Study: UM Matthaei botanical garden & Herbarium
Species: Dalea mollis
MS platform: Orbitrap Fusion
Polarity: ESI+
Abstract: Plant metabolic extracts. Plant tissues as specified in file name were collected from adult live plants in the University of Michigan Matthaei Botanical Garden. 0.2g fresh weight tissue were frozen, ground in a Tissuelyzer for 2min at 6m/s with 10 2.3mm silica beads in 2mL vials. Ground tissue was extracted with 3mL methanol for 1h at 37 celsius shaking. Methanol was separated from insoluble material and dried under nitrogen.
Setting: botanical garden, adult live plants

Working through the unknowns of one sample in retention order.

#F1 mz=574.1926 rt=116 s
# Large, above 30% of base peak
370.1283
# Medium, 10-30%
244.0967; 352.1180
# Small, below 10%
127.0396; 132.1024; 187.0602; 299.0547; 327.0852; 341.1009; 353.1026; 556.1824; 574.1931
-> Best ion formula, uncertain: C28H32NO12+.

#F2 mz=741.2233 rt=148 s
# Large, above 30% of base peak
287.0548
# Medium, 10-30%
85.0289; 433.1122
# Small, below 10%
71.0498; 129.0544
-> [M+H]+ of C33H40O19; a weak lead is CC1OC(Oc2c(-c3ccc(O)cc3)oc3cc(OC4OC(CO)C(O)C(O)C4OC4OC(C)C(O)C(O)C4O)cc(O)c3c2=O)C(O)C(O)C1O or something close to it.
Structure candidates for C33H40O19 [M+H]+, most likely first: Kaempferol-3-Glucoside-2''-Rhamnoside-7-Rhamnoside, CC1OC(Oc2cc(O)c3c(=O)c(OC4OC(CO)C(O)C(O)C4OC4OC(C)C(O)C(O)C4O)c(-c4ccc(O)cc4)oc3c2)C(O)C(O)C1O (16%) | CC1OC(Oc2cc(O)c3c(=O)c(OC4OC(C)C(O)C(O)C4OC4OC(CO)C(O)C(O)C4O)c(-c4ccc(O)cc4)oc3c2)C(O)C(O)C1O (10%) | CC1OC(Oc2c(-c3ccc(O)cc3)oc3cc(OC4OC(CO)C(O)C(O)C4OC4OC(C)C(O)C(O)C4O)cc(O)c3c2=O)C(O)C(O)C1O (9%) | CC1OC(Oc2cc(O)c3c(=O)c(OC4OC(C)C(OC5OC(CO)C(O)C(O)C5O)C(O)C4O)c(-c4ccc(O)cc4)oc3c2)C(O)C(O)C1O (8%) | other (57%)

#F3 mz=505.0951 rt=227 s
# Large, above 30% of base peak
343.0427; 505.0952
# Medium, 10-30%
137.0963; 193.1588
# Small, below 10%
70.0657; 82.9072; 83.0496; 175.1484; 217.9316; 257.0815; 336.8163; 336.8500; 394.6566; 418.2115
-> Losses from the precursor: C6H10O5 to 343.0427. Best ion formula, uncertain: C21H22NaO13+.

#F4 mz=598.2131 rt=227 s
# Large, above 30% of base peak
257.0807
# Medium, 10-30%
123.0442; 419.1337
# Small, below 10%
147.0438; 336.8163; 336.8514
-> Best ion formula, uncertain: C27H36NO14+.

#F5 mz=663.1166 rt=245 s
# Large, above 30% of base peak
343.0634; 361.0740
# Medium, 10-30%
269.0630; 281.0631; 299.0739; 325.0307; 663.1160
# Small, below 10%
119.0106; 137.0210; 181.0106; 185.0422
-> [M+Na]+ of C27H28O18; a weak lead is Nelumboside, O=C(O)C1OC(Oc2c(-c3ccc(O)c(O)c3)oc3cc(O)cc(O)c3c2=O)C(O)C(O)C1OC1OC(CO)C(O)C(O)C1O or something close to it.
Structure candidates for C27H28O18 [M+Na]+, most likely first: O=C(O)C1OC(Oc2c(-c3ccc(O)c(O)c3)oc3cc(O)cc(O)c3c2=O)C(OC2OC(CO)C(O)C(O)C2O)C(O)C1O (12%) | Nelumboside, O=C(O)C1OC(Oc2c(-c3ccc(O)c(O)c3)oc3cc(O)cc(O)c3c2=O)C(O)C(O)C1OC1OC(CO)C(O)C(O)C1O (8%) | other (80%)

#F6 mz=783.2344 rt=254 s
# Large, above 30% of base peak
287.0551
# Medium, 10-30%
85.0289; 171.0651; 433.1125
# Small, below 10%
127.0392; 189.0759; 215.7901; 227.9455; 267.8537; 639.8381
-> [M+H]+ of C35H42O20; a weak lead is CC(=O)OC1C(C)OC(OCC2OC(Oc3c(-c4ccc(O)cc4)oc4cc(O)cc(O)c4c3=O)C(O)C(O)C2O)C(O)C1OC1OC(C)C(O)C(O)C1O or something close to it.

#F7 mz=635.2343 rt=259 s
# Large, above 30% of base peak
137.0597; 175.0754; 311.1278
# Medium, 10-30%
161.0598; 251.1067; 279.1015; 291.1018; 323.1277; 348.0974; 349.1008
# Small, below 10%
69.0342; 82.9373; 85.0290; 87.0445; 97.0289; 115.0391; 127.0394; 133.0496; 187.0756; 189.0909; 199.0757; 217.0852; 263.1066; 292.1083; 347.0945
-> Losses from the precursor: C12H20O10 to 311.1278. [M+H-H2O]+ of C31H40O15; a weak lead is COc1cc(C2Oc3c(OC)cc(C=CCO)cc3C2CO)ccc1OC1OC(CO)C(O)C(O)C1OC1OCC(O)(CO)C1O or something close to it.
Structure candidates for C31H40O15 [M+H-H2O]+, most likely first: COc1cc(C2Oc3c(OC)cc(C=CCO)cc3C2CO)ccc1OC1OC(CO)C(O)C(O)C1OC1OCC(O)(CO)C1O (30%) | COc1cc(C2Oc3c(OC)cc(C=CCOC4OC(CO)C(O)C(O)C4OC4OCC(O)(CO)C4O)cc3C2CO)ccc1O (17%) | COc1cc(C2Oc3c(OC)cc(C=CCOC4OC(COC5OCC(O)(CO)C5O)C(O)C(O)C4O)cc3C2CO)ccc1O (4%) | other (49%)

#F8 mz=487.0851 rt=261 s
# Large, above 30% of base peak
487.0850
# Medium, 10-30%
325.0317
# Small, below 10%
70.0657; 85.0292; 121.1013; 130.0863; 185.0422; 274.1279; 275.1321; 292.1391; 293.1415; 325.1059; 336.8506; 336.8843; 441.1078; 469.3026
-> Losses from the precursor: C6H10O5 to 325.0317. Small ions: 130.0863 C6H12NO2+, 121.1013 C9H13+, 85.0292 C4H5O2+, 70.0657 C4H8N+. Possible markers: 70.0657 (proline immonium). Formula: undetermined. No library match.

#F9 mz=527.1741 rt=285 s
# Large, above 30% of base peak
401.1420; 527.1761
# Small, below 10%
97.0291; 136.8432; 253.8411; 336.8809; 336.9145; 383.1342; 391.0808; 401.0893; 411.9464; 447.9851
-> Best ion formula, uncertain: C22H32NaO13+.

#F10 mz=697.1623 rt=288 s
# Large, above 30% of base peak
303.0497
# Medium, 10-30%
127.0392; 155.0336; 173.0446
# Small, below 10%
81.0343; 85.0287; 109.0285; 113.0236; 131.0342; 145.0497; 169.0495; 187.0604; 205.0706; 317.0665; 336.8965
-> [M+H]+ of C30H32O19; a weak lead is Quercetin 3-(6''-malonylneohesperidoside), CC1OC(OC2C(Oc3c(-c4ccc(O)c(O)c4)oc4cc(O)cc(O)c4c3=O)OC(COC(=O)CC(=O)O)C(O)C2O)C(O)C(O)C1O or something close to it.
Structure candidates for C30H32O19 [M+H]+, most likely first: CC1OC(Oc2cc(O)c3c(=O)c(OC4OC(COC(=O)CC(=O)O)C(O)C(O)C4O)c(-c4ccc(O)c(O)c4)oc3c2)C(O)C(O)C1O (30%) | Quercetin 3-(6''-malonylneohesperidoside), CC1OC(OC2C(Oc3c(-c4ccc(O)c(O)c4)oc4cc(O)cc(O)c4c3=O)OC(COC(=O)CC(=O)O)C(O)C2O)C(O)C(O)C1O (24%) | other (46%)

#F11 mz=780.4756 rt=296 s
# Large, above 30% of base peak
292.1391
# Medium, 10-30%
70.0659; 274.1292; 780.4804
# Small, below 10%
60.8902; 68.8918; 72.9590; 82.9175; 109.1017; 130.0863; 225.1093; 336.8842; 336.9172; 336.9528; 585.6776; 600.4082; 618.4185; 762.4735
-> Small ions: 130.0863 C6H12NO2+, 70.0659 C4H8N+. Formula: undetermined. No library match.

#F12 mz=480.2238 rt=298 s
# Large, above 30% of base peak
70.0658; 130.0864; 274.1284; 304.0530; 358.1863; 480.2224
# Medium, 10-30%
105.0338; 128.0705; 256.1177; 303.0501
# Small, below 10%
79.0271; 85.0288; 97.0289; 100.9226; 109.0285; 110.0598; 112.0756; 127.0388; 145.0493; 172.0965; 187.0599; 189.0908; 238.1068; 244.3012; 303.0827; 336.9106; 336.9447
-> Best ion formula, uncertain: C24H34NO9+. A better scan would help confirm this.

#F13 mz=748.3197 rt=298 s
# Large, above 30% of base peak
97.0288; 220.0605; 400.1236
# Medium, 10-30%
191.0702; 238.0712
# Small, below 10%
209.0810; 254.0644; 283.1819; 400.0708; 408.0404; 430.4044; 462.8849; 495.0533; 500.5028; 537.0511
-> Small ions: 97.0288 C5H5O2+. Candidate ion formulas, none certain: C34H54NO15S+, score 0.27. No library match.

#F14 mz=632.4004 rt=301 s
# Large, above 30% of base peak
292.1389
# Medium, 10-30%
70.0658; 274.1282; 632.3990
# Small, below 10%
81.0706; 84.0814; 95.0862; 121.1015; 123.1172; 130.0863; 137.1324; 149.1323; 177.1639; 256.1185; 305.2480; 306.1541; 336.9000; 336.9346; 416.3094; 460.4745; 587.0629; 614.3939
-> Small ions: 130.0863 C6H12NO2+, 70.0658 C4H8N+. Possible markers: 70.0658 (proline immonium). Candidate ion formulas, none certain: C32H58NO11+, score 0.58. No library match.

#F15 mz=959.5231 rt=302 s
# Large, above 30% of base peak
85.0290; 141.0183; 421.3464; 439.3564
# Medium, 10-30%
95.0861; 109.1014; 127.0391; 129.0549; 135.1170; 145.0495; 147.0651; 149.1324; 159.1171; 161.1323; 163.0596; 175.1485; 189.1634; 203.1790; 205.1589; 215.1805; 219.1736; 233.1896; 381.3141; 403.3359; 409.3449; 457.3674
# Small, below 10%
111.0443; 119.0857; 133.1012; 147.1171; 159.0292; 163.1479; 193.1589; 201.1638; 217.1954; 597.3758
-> [M+H]+ of C48H78O19; a weak lead is soyasaponin A3, CC1OC(OC2C(OC3C(OC4CCC5(C)C(CCC6(C)C5CC=C5C7CC(C)(C)C(O)C(O)C7(C)CCC56C)C4(C)CO)OC(C(=O)O)C(O)C3O)OC(CO)C(O)C2O)C(O)C(O)C1O or something close to it.
Structure candidates for C48H78O19 [M+H]+, most likely first: CC1OC(OC2C(OC3C(OC4CCC5(C)C(CCC6(C)C5CC=C5C7CC(C)(CO)CC(O)C7(C)CCC56C)C4(C)CO)OC(C(=O)O)C(O)C3O)OC(CO)C(O)C2O)C(O)C(O)C1O (20%) | soyasaponin A3, CC1OC(OC2C(OC3C(OC4CCC5(C)C(CCC6(C)C5CC=C5C7CC(C)(C)C(O)C(O)C7(C)CCC56C)C4(C)CO)OC(C(=O)O)C(O)C3O)OC(CO)C(O)C2O)C(O)C(O)C1O (10%) | other (70%)
